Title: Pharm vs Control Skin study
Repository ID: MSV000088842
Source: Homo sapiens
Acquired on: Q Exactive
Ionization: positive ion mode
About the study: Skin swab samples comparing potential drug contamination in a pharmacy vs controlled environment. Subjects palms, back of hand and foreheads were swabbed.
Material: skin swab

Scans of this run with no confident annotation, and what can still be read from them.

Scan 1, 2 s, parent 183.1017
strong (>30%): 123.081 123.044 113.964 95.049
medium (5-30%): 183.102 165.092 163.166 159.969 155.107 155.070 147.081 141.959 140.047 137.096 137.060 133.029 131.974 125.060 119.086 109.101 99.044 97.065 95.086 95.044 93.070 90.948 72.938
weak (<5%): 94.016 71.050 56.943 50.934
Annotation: C10H15O3+; most likely C10H14O3 as [M+H]+. No structure assigned.
Peak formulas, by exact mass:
183.102 precursor
165.092 C10H13O2+ (H2O lost)
155.107 C9H15O2+ (CO lost)
155.070 C8H11O3+ (C2H4 lost)
147.081 C10H11O+ (2 H2O lost)
140.047 C7H8O3+•
137.096 C9H13O+ (CH2O2 lost)
137.060 C8H9O2+ (C2H6O lost)
125.060 C7H9O2+ (C3H6O lost)
123.081 C8H11O+ (C2H4O2 lost)
123.044 C7H7O2+ (C3H8O lost)
119.086 C9H11+ (CH2O2 + H2O lost)
109.101 C8H13+ (C2H2O3 lost)
99.044 C5H7O2+ (C5H8O lost)
97.065 C6H9O+ (C4H6O2 lost)
95.086 C7H11+ (C3H4O3 lost)
95.049 C6H7O+ (C4H8O2 lost)
93.070 C7H9+ (C3H6O3 lost)
71.050 C4H7O+

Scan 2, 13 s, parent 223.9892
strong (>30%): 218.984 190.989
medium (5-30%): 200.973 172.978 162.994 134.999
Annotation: Reads as metal adduct ion.

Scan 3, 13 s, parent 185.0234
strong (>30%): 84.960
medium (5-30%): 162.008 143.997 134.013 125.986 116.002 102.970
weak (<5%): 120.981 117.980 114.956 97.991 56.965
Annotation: Probably not a sample metabolite as such: calcium adduct ion, CaC5H9N2O3+.

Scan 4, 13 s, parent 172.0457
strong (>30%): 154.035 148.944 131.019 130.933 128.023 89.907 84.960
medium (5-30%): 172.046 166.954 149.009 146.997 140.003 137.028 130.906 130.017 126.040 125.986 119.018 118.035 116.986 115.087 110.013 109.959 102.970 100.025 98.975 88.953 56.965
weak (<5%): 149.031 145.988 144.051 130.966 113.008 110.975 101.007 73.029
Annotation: Losses from the precursor: H2O to 154.035, CH2O2 to 126.040.

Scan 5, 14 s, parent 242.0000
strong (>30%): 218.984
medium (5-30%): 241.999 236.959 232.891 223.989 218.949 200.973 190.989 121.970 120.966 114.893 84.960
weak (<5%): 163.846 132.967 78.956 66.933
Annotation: Reads as inorganic or metal-containing ion.

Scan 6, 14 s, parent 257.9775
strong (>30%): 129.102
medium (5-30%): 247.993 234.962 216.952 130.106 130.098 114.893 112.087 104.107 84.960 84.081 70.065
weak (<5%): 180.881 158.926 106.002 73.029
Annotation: Reads as inorganic or metal-containing ion. A better scan would help confirm this.

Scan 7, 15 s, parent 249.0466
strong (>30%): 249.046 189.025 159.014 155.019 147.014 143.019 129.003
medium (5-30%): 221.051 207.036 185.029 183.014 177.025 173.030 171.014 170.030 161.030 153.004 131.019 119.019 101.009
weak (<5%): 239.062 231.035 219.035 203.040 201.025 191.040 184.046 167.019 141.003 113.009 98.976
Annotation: Losses from the precursor: CO to 221.051, C2H4O2 to 189.025.

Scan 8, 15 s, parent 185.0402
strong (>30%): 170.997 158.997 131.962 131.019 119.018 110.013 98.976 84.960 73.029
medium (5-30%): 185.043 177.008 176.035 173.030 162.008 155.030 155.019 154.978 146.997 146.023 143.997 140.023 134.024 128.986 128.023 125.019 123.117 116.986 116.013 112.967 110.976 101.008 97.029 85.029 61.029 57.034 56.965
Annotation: Losses from the precursor: CH2O to 155.030, C2H4O2 to 125.019. Small ions: 97.029 C5H5O2+, 85.029 C4H5O2+, 73.029 C3H5O2+.
